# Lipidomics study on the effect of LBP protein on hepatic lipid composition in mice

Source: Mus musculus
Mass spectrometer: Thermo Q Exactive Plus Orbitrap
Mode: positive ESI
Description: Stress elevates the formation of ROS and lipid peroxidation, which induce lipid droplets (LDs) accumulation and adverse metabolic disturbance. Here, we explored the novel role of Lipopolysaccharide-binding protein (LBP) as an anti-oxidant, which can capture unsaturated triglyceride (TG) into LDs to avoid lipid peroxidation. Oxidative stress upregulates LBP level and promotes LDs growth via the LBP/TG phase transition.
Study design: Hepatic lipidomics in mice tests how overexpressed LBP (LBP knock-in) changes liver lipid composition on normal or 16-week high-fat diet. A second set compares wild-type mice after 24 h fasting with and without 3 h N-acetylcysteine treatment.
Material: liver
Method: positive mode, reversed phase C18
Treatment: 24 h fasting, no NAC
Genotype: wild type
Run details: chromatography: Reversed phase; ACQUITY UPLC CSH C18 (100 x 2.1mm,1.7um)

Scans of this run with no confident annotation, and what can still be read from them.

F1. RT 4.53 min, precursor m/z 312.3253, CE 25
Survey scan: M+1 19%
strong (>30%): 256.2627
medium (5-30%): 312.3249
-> Neutral losses: C4H8 to 256.2627. The ion is C20H42NO+. This scan alone may not settle the call.

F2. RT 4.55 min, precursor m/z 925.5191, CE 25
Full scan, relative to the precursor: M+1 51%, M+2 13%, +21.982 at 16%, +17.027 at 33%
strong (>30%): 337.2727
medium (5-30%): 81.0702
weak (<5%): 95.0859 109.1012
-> The ion is C45H83O15P2+.

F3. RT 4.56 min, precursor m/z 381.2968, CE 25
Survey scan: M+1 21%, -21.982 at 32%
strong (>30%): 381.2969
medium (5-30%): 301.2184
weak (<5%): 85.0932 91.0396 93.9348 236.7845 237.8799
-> The ion is C21H42NaO4+. This ion alone may not settle the call.

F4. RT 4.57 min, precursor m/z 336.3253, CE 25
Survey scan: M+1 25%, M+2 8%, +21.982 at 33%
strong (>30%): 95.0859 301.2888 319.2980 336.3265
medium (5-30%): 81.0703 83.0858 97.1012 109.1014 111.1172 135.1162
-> Neutral losses: H2O + NH3 to 301.2888. The ion is C22H42NO+.

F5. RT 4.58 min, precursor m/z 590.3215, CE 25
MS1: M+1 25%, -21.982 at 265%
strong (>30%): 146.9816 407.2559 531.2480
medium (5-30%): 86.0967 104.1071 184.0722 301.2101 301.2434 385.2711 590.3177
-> Probably LPC 22:6, C30H50NO7P, as [M+Na]+.

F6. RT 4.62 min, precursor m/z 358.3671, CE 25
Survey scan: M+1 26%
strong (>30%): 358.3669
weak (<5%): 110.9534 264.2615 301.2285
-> Best ion formula, uncertain: C22H48NO2+.

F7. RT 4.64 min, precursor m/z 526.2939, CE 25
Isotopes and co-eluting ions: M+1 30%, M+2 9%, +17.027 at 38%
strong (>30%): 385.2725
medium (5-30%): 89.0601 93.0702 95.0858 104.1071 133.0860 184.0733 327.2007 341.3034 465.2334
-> Best ion formula, uncertain: C27H45NO7P+.

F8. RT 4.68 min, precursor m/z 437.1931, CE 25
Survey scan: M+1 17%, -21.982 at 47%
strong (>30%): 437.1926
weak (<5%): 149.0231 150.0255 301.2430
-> Best ion formula, uncertain: C24H30NaO6+. This scan alone may not settle the call.

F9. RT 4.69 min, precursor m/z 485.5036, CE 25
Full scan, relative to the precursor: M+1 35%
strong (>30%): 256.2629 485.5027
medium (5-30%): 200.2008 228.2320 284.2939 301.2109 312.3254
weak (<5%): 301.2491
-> Formula candidates: C30H65N2O2+ 0.83. The first would be C30H64N2O2 as [M+H]+.

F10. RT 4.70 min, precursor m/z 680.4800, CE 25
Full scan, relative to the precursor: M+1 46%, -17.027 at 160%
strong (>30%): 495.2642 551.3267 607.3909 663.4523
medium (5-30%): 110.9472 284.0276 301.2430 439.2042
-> The ion is C42H67NO4P+. This ion alone may not settle the call.

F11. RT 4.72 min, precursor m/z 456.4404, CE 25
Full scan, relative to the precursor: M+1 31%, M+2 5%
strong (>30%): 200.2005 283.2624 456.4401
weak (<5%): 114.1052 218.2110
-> The ion is C28H58NO3+. This scan alone may not settle the call.

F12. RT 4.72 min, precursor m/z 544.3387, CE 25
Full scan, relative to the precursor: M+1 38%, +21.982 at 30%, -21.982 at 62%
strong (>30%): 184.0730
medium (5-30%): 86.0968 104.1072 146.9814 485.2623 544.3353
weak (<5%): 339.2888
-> Probably LPC 20:4, C28H50NO7P, as [M+H]+.

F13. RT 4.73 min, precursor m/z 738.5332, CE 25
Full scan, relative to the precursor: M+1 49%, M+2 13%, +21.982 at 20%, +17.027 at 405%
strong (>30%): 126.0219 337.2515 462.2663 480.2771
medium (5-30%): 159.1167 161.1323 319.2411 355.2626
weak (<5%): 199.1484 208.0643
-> By mass alone: 161.1323 C12H17+, 159.1167 C12H15+.

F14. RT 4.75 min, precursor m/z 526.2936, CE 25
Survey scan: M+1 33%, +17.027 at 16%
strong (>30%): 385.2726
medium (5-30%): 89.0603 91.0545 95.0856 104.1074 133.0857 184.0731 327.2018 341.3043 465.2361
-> Best ion formula, uncertain: C27H45NO7P+.

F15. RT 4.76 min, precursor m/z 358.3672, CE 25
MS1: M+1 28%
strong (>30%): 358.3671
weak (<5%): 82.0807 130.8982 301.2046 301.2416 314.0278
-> Best ion formula, uncertain: C22H48NO2+.

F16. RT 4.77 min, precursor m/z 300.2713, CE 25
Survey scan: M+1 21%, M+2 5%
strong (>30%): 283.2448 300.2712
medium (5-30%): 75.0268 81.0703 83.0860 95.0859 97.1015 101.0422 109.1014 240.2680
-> Neutral losses: NH3 to 283.2448. Ion C18H38NS+, likely [M+H]+ of C18H37NS; structure open.

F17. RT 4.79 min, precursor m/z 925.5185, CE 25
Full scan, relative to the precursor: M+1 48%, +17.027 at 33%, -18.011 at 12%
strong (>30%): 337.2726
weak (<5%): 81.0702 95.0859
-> The ion is C45H83O15P2+.

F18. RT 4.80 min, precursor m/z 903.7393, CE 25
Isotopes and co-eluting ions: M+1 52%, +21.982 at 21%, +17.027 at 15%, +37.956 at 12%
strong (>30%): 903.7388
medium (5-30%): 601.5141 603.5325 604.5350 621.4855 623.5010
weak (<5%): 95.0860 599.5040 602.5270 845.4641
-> The ion is C57H100NaO6+. Class: Glycerolipids.

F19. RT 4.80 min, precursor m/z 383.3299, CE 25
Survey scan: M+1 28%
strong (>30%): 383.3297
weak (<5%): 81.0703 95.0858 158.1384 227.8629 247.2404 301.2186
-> The ion is C27H43O+. This scan alone may not settle the call.

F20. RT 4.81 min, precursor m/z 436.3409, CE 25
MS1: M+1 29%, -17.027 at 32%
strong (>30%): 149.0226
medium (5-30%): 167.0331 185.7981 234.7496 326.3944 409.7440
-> Best ion formula, uncertain: C26H46NO4+.

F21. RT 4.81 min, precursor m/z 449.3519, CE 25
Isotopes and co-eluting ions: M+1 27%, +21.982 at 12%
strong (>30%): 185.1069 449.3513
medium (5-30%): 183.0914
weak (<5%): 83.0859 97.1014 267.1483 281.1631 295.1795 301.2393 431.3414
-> Probably FA 18:1 amide of n-phenyl-1,4-benzenediamine, C30H44N2O, as [M+H]+.

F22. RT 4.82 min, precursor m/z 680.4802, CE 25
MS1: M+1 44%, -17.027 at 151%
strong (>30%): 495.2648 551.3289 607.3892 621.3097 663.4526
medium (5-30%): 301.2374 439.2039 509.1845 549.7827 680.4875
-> Likely Tris(2,4-di-tert-butylphenyl)phosphate, CC(C)(C)c1ccc(OP(=O)(Oc2ccc(C(C)(C)C)cc2C(C)(C)C)Oc2ccc(C(C)(C)C)cc2C(C)(C)C)c(C(C)(C)C)c1 or a close isomer (C42H63O4P, [M+NH4]+). Class: Organic phosphoric acids and derivatives.
Chance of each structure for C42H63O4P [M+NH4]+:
Tris(2,4-di-tert-butylphenyl)phosphate, CC(C)(C)c1ccc(OP(=O)(Oc2ccc(C(C)(C)C)cc2C(C)(C)C)Oc2ccc(C(C)(C)C)cc2C(C)(C)C)c(C(C)(C)C)c1 (0.35)
tris(3,5-ditert-butylphenyl) phosphate, CC(C)(C)c1cc(OP(=O)(Oc2cc(C(C)(C)C)cc(C(C)(C)C)c2)Oc2cc(C(C)(C)C)cc(C(C)(C)C)c2)cc(C(C)(C)C)c1 (0.04)
other (0.61)

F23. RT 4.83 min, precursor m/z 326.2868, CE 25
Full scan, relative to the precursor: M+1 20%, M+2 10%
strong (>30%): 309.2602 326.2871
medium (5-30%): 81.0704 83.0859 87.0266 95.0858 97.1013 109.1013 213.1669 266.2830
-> By mass alone: 109.1013 C8H13+, 97.1013 C7H13+, 95.0858 C7H11+, 83.0859 C6H11+, 81.0704 C6H9+.

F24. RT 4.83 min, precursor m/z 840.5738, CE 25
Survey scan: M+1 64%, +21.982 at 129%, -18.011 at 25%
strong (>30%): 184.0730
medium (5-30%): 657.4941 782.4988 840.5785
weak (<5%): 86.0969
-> A weak lead: PS 40:4, C46H82NO10P, [M+H]+. This spectrum alone may not be enough to confirm it.

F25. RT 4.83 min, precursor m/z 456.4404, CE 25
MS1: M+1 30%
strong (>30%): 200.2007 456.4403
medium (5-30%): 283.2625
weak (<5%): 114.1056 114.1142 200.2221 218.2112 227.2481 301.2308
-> The ion is C28H58NO3+. This scan alone may not settle the call.

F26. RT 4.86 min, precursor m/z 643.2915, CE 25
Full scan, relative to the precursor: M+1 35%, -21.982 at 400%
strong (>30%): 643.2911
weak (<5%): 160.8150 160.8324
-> The ion is C33H50NaO7P2+. This ion alone may not settle the call.

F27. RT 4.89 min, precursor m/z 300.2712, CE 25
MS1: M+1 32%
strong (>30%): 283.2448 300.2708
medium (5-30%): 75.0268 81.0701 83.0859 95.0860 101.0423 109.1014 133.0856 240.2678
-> Neutral losses: NH3 to 283.2448. By mass alone: 95.0860 C7H11+, 83.0859 C6H11+, 81.0701 C6H9+. Formula candidates: C18H38NS+ 0.41.

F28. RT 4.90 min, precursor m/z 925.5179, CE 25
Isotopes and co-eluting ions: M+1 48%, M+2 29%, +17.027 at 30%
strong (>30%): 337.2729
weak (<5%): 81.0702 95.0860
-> Likely DLCL 36:4, CCCCCC=CC=CCCCCCCCCC(=O)OCC(O)COP(=O)(O)OCC(O)COP(=O)(O)OCC(O)COC(=O)CCCCCCCCC=CC=CCCCCC or a close isomer (C45H82O15P2, [M+H]+). Class: Glycerophospholipids.
Chance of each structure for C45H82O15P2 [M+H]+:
DLCL 36:4, CCCCCC=CC=CCCCCCCCCC(=O)OCC(O)COP(=O)(O)OCC(O)COP(=O)(O)OCC(O)COC(=O)CCCCCCCCC=CC=CCCCCC (0.40)
other (0.60)

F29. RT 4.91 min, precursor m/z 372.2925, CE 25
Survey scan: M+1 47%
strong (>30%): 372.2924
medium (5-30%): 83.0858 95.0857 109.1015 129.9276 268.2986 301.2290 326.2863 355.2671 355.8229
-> Neutral losses: NH3 to 355.2671. Best ion formula, uncertain: C21H42NO2S+.

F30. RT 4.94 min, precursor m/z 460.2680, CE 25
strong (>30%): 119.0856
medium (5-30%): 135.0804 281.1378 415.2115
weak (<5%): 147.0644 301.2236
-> Neutral losses: C2H7N to 415.2115. By mass alone: 119.0856 C9H11+.

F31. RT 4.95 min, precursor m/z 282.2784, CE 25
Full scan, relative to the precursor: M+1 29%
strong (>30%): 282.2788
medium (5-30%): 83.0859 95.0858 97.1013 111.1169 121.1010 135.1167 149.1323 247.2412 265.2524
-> Neutral losses: NH3 to 265.2524, H2O + NH3 to 247.2412. The ion is C18H36NO+. Class: Fatty Acyls.

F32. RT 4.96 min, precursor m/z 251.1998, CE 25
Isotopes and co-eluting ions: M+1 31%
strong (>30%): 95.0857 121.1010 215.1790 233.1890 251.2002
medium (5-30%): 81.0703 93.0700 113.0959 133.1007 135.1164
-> Neutral losses: 2 H2O to 215.1790. The ion is C16H27O2+.

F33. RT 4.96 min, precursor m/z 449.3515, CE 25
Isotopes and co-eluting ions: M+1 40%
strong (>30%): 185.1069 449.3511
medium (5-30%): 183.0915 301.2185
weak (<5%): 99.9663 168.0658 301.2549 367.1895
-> Probably FA 18:1 amide of n-phenyl-1,4-benzenediamine, C30H44N2O, as [M+H]+. This scan alone may not settle the call.

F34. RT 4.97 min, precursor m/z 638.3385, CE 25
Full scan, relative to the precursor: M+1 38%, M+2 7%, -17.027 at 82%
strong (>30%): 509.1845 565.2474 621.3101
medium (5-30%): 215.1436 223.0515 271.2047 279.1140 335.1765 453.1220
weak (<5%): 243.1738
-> Best ion formula, uncertain: C33H54NO7P2+.
Chance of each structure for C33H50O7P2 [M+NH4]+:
CC(C)(C)c1ccc(OP2OCC3(CO2)COP(=O)(Oc2ccc(C(C)(C)C)cc2C(C)(C)C)OC3)c(C(C)(C)C)c1 (0.39)
other (0.61)
